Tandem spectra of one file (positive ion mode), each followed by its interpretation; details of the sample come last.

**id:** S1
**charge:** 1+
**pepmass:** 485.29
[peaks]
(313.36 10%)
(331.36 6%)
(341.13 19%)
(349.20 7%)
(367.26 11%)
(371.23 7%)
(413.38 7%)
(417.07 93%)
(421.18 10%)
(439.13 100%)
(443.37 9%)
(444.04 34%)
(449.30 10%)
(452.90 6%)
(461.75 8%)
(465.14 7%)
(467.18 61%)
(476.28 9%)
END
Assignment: Best ion formula, uncertain: C27H42NaO6+. The call may need more than this one scan. RT 2583 s. CE 35.

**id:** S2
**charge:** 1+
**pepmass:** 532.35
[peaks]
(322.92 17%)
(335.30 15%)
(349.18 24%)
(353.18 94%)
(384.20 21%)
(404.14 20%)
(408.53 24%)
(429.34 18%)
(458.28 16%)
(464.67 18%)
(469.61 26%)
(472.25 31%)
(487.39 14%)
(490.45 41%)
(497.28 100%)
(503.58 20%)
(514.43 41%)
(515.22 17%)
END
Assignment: Best ion formula, uncertain: C27H50NO9+. The call may need more than this one scan. RT 2711 s. CE 35.

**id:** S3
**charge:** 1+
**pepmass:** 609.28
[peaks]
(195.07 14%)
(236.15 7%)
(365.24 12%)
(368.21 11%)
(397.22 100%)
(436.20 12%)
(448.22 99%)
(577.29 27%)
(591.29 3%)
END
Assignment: Best ion formula, uncertain: C33H41N2O9+. The call may need more than this one scan. RT 1692 s. CE 35.

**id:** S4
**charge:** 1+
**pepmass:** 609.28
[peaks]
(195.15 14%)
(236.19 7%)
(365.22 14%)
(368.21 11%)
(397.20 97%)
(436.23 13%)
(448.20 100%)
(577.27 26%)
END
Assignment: Tentatively Reserpine, COC(=O)C1C2CC3c4[nH]c5cc(OC)ccc5c4CCN3CC2CC(OC(=O)c2cc(OC)c(OC)c(OC)c2)C1OC (C33H40N2O9, [M+H]+). The call may need more than this one scan. RT 1688 s. CE 35.
Chance of each structure for C33H40N2O9 [M+H]+: Reserpine, COC(=O)C1C2CC3c4[nH]c5cc(OC)ccc5c4CCN3CC2CC(OC(=O)c2cc(OC)c(OC)c(OC)c2)C1OC (0.50); Methoserpidine, COC(=O)C1C2CC3c4[nH]c5ccc(OC)cc5c4CCN3CC2CC(OC(=O)c2cc(OC)c(OC)c(OC)c2)C1OC (0.07); not listed (0.43)

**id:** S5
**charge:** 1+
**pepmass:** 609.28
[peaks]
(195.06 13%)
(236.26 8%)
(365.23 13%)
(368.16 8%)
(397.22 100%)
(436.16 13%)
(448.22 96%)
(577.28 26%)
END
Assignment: Tentatively Reserpine, COC(=O)C1C2CC3c4[nH]c5cc(OC)ccc5c4CCN3CC2CC(OC(=O)c2cc(OC)c(OC)c(OC)c2)C1OC (C33H40N2O9, [M+H]+). The call may need more than this one scan. RT 1690 s. CE 35.
Chance of each structure for C33H40N2O9 [M+H]+: Reserpine, COC(=O)C1C2CC3c4[nH]c5cc(OC)ccc5c4CCN3CC2CC(OC(=O)c2cc(OC)c(OC)c(OC)c2)C1OC (0.51); Methoserpidine, COC(=O)C1C2CC3c4[nH]c5ccc(OC)cc5c4CCN3CC2CC(OC(=O)c2cc(OC)c(OC)c(OC)c2)C1OC (0.07); not listed (0.42)

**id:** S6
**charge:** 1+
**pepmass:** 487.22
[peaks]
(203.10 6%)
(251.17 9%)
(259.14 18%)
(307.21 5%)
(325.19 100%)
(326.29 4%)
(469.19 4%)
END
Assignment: Best ion formula, uncertain: C21H36NaO11+. The call may need more than this one scan. RT 1849 s. CE 35.

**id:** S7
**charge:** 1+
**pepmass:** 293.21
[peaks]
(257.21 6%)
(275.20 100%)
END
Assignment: Best ion formula, uncertain: C18H29O3+. The call may need more than this one scan. RT 2730 s. CE 35.

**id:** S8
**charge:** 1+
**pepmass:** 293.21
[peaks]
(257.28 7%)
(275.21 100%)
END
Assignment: Best ion formula, uncertain: C18H29O3+. The call may need more than this one scan. RT 2735 s. CE 35.

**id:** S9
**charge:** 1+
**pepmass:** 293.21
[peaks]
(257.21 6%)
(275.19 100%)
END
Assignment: Best ion formula, uncertain: C18H29O3+. The call may need more than this one scan. RT 2733 s. CE 35.

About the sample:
Species named by the depositors: Jatropha curcas
Instrument: LTQ-FT (Thermo Fisher Scientific)
Sample metadata: isolate: KDRI2022_MSR1_SSP003; tissue: leaf; organism: Jatropha curcas
Project: Jatropha curcas leaf metabolite analysis
